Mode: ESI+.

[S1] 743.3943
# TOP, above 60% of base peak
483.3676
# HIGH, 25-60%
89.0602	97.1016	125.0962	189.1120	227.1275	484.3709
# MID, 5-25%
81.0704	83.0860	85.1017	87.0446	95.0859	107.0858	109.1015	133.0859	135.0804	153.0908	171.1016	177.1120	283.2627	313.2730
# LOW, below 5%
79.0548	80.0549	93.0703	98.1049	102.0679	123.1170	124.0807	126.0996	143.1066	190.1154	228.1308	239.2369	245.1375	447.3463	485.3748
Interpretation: Low-mass fragments fit 109.1015 C8H13+, 107.0858 C8H11+, 97.1016 C7H13+, 95.0859 C7H11+, 89.0602 C4H9O2+, 87.0446 C4H7O2+, 85.1017 C6H13+, 83.0860 C6H11+, 81.0704 C6H9+. Possible markers: 89.0602 (polyethylene glycol unit). Formula: undetermined. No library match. RT 5.4 min.

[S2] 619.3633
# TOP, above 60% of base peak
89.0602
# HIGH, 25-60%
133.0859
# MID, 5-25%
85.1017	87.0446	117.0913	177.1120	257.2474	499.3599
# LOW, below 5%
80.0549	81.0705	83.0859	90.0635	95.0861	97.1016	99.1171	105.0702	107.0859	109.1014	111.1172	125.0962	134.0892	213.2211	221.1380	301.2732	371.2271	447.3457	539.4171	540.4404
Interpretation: Low-mass fragments fit 117.0913 C6H13O2+, 89.0602 C4H9O2+, 87.0446 C4H7O2+, 85.1017 C6H13+. Possible markers: 89.0602 (polyethylene glycol unit). Formula: undetermined. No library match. RT 5.5 min.

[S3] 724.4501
# TOP, above 60% of base peak
89.0602 [C4H9O2+]
# HIGH, 25-60%
133.0860 [C6H13O3+]
# MID, 5-25%
85.1017 [C6H13+]	87.0446 [C4H7O2+]	117.0912 [C6H13O2+]	177.1120 [C8H17O4+]	257.2471 [C16H33O2+]	301.2734 [C18H37O3+]	627.4676 [C32H67O11+ loss of H3NO3S]	628.4811	644.4938	645.4970
# LOW, below 5%
83.0861	90.0635	97.1016 [C7H13+]	99.1172	111.1171	131.0703	134.0893	169.1950	175.0965	178.1153	221.1381 [C10H21O5+]	283.1751	283.2626	459.2802	629.4830
Interpretation: [M+NH4]+ of C32H66O14S; a weak lead is CCCCCCCCCCCCOCCOCCOCCOCCOCCOCCOCCOCCOCCOCCOS(=O)(=O)O or something close to it. Likely class: Organic sulfuric acids and derivatives. Estimated probability 0.65. RT 5.5 min.
Possible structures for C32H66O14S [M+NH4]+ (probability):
CCCCCCCCCCCCOCCOCCOCCOCCOCCOCCOCCOCCOCCOCCOS(=O)(=O)O (65%)
other (35%)

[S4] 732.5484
# TOP, above 60% of base peak
89.0602 [C4H9O2+]
# HIGH, 25-60%
133.0860 [C6H13O3+]
# MID, 5-25%
85.1017 [C6H13+]	87.0446 [C4H7O2+]	97.1016 [C7H13+]	117.0912 [C6H13O2+]	177.1121 [C8H17O4+]	257.2472 [C16H33O2+]
# LOW, below 5%
81.0705	83.0860	90.0635	99.1172	102.0679	111.1172	125.0961	131.0704	134.0893	175.0965	189.1118	221.1380	227.1272	283.2632	301.2733	447.3460	650.4525	715.5215	732.5530 [C36H78NO13+ (precursor)]
Interpretation: [M+NH4]+ of C36H74O13; a weak lead is CCCCCCCCCCCCOCCOCCOCCOCCOCCOCCOCCOCCOCCOCCOCCOCCO or something close to it. Likely class: Organooxygen compounds. Estimated probability 0.54. RT 5.5 min.
Possible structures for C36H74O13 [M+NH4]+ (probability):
CCCCCCCCCCCCOCCOCCOCCOCCOCCOCCOCCOCCOCCOCCOCCOCCO (54%)
other (46%)

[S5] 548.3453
# TOP, above 60% of base peak
89.0602 [C4H9O2+]
# HIGH, 25-60%
133.0860 [C6H13O3+]	451.3625 [C24H51O7+ loss of H3NO3S]
# MID, 5-25%
85.1017 [C6H13+]	177.1120 [C8H17O4+]	257.2471 [C16H33O2+]	283.1748 [C12H27O7+]	452.3658	468.3892
# LOW, below 5%
87.0445	90.0634	97.1016 [C7H13+]	99.1172	111.1170	117.0912	134.0893	169.1950	195.1227	221.1383	239.1483	284.1782	301.2731 [C18H37O3+]	453.3691	469.3927
Interpretation: [M+NH4]+ of C24H50O10S; a weak lead is CCCCCCCCCCCCOCCOCCOCCOCCOCCOCCOS(=O)(=O)O or something close to it. Likely class: Organic sulfuric acids and derivatives. Estimated probability 0.70. RT 5.4 min.
Possible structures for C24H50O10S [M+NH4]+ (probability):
CCCCCCCCCCCCOCCOCCOCCOCCOCCOCCOS(=O)(=O)O (70%)
other (30%)

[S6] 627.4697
# TOP, above 60% of base peak
89.0602 [C4H9O2+]
# HIGH, 25-60%
133.0859 [C6H13O3+]
# MID, 5-25%
85.1017 [C6H13+]	87.0445 [C4H7O2+]	117.0912 [C6H13O2+]	177.1120 [C8H17O4+]
# LOW, below 5%
83.0860	90.0635	95.0859	97.1016 [C7H13+]	99.1172	111.1171	131.0701	134.0892	221.1380	257.2473
Interpretation: [M+H]+ of C32H66O11; a weak lead is CCCCCCCCCCCCOCCOCCOCCOCCOCCOCCOCCOCCOCCOCCO or something close to it. Likely class: Organooxygen compounds. Estimated probability 0.56. RT 5.5 min.
Possible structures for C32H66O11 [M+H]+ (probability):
CCCCCCCCCCCCOCCOCCOCCOCCOCCOCCOCCOCCOCCOCCO (56%)
other (44%)

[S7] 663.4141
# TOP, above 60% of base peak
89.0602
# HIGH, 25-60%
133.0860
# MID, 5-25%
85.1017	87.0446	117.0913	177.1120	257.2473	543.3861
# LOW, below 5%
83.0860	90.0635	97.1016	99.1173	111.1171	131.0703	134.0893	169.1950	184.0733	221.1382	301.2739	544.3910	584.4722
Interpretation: Low-mass fragments fit 117.0913 C6H13O2+, 89.0602 C4H9O2+, 87.0446 C4H7O2+, 85.1017 C6H13+. Possible markers: 89.0602 (polyethylene glycol unit). Formula: undetermined. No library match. RT 5.4 min.

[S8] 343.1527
# TOP, above 60% of base peak
105.0338 [C7H5O+]	163.0753 [C10H11O2+]
# MID, 5-25%
106.0371	164.0786
# LOW, below 5%
95.0496	301.1407
Interpretation: Tentatively Di(propylene glycol) dibenzoate, CC(COCC(C)OC(=O)c1ccccc1)OC(=O)c1ccccc1 (C20H22O5, [M+H]+). Likely class: Benzene and substituted derivatives. Estimated probability 0.61. RT 5.4 min.
Possible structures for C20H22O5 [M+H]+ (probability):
Di(propylene glycol) dibenzoate, CC(COCC(C)OC(=O)c1ccccc1)OC(=O)c1ccccc1 (61%)
2-(2-benzoyloxypropoxy)propyl benzoate, CC(COC(=O)c1ccccc1)OCC(C)OC(=O)c1ccccc1 (11%)
3-(3-benzoyloxypropoxy)propyl benzoate, O=C(OCCCOCCCOC(=O)c1ccccc1)c1ccccc1 (10%)
2-(1-benzoyloxypropan-2-yloxy)propyl benzoate, CC(COC(=O)c1ccccc1)OC(C)COC(=O)c1ccccc1 (9%)
other (9%)

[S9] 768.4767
# TOP, above 60% of base peak
89.0602 [C4H9O2+]
# HIGH, 25-60%
133.0860 [C6H13O3+]
# MID, 5-25%
85.1017 [C6H13+]	87.0446 [C4H7O2+]	117.0913 [C6H13O2+]	177.1120 [C8H17O4+]	257.2471 [C16H33O2+]	301.2733 [C18H37O3+]	671.4935 [C34H71O12+ loss of H3NO3S]	672.5176	688.5197	689.5243
# LOW, below 5%
80.0550	83.0860	90.0635	97.1016 [C7H13+]	99.1171	102.0680	111.1171	131.0704	134.0892	161.1174	175.0965	221.1380 [C10H21O5+]	283.1754	283.2628 [C18H35O2+]	447.3479	627.4684	673.5248
Interpretation: Likely formula C34H70O15S ([M+NH4]+, ion C34H74NO15S+). Estimated probability 0.79. RT 5.4 min.
Possible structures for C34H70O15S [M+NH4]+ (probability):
CCCCCCCCCCCCOCCOCCOCCOCCOCCOCCOCCOCCOCCOCCOCCOS(=O)(=O)O (47%)
other (53%)

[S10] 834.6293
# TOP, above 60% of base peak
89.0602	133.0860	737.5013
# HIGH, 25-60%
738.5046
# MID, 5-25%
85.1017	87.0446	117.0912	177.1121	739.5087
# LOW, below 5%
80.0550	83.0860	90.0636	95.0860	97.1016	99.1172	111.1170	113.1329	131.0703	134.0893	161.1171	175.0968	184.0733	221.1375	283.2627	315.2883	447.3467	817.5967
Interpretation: Low-mass fragments fit 89.0602 C4H9O2+, 87.0446 C4H7O2+, 85.1017 C6H13+. Possible markers: 89.0602 (polyethylene glycol unit). Formula: undetermined. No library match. RT 5.5 min.

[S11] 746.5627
# TOP, above 60% of base peak
89.0602 [C4H9O2+]	133.0859 [C6H13O3+]
# MID, 5-25%
85.1017 [C6H13+]	87.0445 [C4H7O2+]	117.0912 [C6H13O2+]	177.1120 [C8H17O4+]	649.4489	650.4518
# LOW, below 5%
83.0861	90.0634	97.1016	99.1172	111.1170	113.1327	127.1482	131.0702 [C6H11O3+]	134.0892	161.1172	175.0966	183.2106	221.1381 [C10H21O5+]	227.1271	271.2630	315.2891	447.3459	729.5356	746.5626 [C37H80NO13+ (precursor)]
Interpretation: [M+NH4]+ of C37H76O13; a weak lead is CCCCCCCCCCCCCOCCOCCOCCOCCOCCOCCOCCOCCOCCOCCOCCOCCO or something close to it. Estimated probability 0.51. RT 5.5 min.
Possible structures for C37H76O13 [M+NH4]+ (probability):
CCCCCCCCCCCCCOCCOCCOCCOCCOCCOCCOCCOCCOCCOCCOCCOCCO (37%)
CC(C)CCCCCCCCCCOCCOCCOCCOCCOCCOCCOCCOCCOCCOCCOCCOCCO (4%)
other (59%)

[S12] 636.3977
# TOP, above 60% of base peak
89.0602 [C4H9O2+]
# HIGH, 25-60%
133.0859 [C6H13O3+]	539.4149 [C28H59O9+ loss of H3NO3S]
# MID, 5-25%
85.1017 [C6H13+]	117.0911 [C6H13O2+]	177.1120 [C8H17O4+]	184.0732	257.2471 [C16H33O2+]	301.2734 [C18H37O3+]	371.2271 [C16H35O9+]	540.4182	556.4415	557.4446
# LOW, below 5%
87.0445 [C4H7O2+]	90.0634	97.1016	99.1171	111.1171	134.0892	169.1948	221.1381 [C10H21O5+]	283.1751
Interpretation: Likely CCCCCCCCCCCCOCCOCCOCCOCCOCCOCCOCCOCCOS(=O)(=O)O or a close isomer (C28H58O12S, [M+NH4]+). Likely class: Organic sulfuric acids and derivatives. Estimated probability 0.71. RT 5.4 min.
Possible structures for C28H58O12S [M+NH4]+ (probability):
CCCCCCCCCCCCOCCOCCOCCOCCOCCOCCOCCOCCOS(=O)(=O)O (71%)
other (29%)

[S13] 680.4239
# TOP, above 60% of base peak
89.0602 [C4H9O2+]
# HIGH, 25-60%
133.0860 [C6H13O3+]
# MID, 5-25%
85.1017 [C6H13+]	87.0445 [C4H7O2+]	117.0912 [C6H13O2+]	177.1120 [C8H17O4+]	257.2472 [C16H33O2+]	301.2733 [C18H37O3+]	583.4413 [C30H63O10+ loss of H3NO3S]	584.4459	600.4677	601.4712
# LOW, below 5%
90.0634	97.1016 [C7H13+]	99.1172	111.1171	131.0703	134.0893	169.1950	213.2210	221.1382 [C10H21O5+]	415.2535 [C18H39O10+]
Interpretation: [M+NH4]+ of C30H62O13S; a weak lead is CCCCCCCCCCCCOCCOCCOCCOCCOCCOCCOCCOCCOCCOS(=O)(=O)O or something close to it. Likely class: Organic sulfuric acids and derivatives. Estimated probability 0.53. RT 5.4 min.
Possible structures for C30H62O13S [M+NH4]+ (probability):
CCCCCCCCCCCCOCCOCCOCCOCCOCCOCCOCCOCCOCCOS(=O)(=O)O (53%)
other (47%)

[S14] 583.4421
# TOP, above 60% of base peak
89.0602 [C4H9O2+]
# HIGH, 25-60%
133.0860 [C6H13O3+]
# MID, 5-25%
85.1017 [C6H13+]	87.0446 [C4H7O2+]	117.0912 [C6H13O2+]	177.1121 [C8H17O4+]
# LOW, below 5%
81.0705	83.0861	90.0635	95.0860	97.1016 [C7H13+]	99.1172	107.0706	109.1015	111.1172	125.0962	131.0704	134.0893	257.2469	447.3471
Interpretation: Likely Polidocanol, CCCCCCCCCCCCOCCOCCOCCOCCOCCOCCOCCOCCOCCO or a close isomer (C30H62O10, [M+H]+). Likely class: Organooxygen compounds. Estimated probability 0.83. RT 5.5 min.
Possible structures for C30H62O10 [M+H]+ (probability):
Polidocanol, CCCCCCCCCCCCOCCOCCOCCOCCOCCOCCOCCOCCOCCO (83%)
other (17%)

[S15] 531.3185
# TOP, above 60% of base peak
89.0602 [C4H9O2+]
# HIGH, 25-60%
133.0859 [C6H13O3+]
# MID, 5-25%
85.1017 [C6H13+]	177.1120 [C8H17O4+]	257.2472 [C16H33O2+]	283.1747 [C12H27O7+]	451.3622 [C24H51O7+ loss of SO3]
# LOW, below 5%
87.0445	90.0635	97.1015 [C7H13+]	99.1172	111.1171	117.0911	134.0892	169.1950	195.1225	239.1487	301.2731	452.3633
Interpretation: [M+H]+ of C24H50O10S; a weak lead is CCCCCCCCCCCCOCCOCCOCCOCCOCCOCCOS(=O)(=O)O or something close to it. Estimated probability 0.60. RT 5.4 min.
Possible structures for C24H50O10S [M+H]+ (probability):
CCCCCCCCCCCCOCCOCCOCCOCCOCCOCCOS(=O)(=O)O (60%)
other (40%)

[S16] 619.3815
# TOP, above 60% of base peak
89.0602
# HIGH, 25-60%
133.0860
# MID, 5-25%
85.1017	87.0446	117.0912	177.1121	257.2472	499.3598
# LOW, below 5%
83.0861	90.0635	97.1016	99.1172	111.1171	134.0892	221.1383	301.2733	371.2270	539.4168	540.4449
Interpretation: Low-mass fragments fit 89.0602 C4H9O2+, 87.0446 C4H7O2+, 85.1017 C6H13+. Possible markers: 89.0602 (polyethylene glycol unit). Ranked ion formulas (unconfirmed): C33H56NaO9+ 0.17; C28H60O12P+ 0.16; C35H55O9+ 0.15. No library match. RT 5.4 min.

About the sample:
Source given for the study: Homo sapiens
Instrument: Q Exactive
Preparation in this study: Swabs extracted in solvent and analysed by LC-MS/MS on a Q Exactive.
Area: passenger
Material: car surface swab
Study: MS Group 3 through 3
Repository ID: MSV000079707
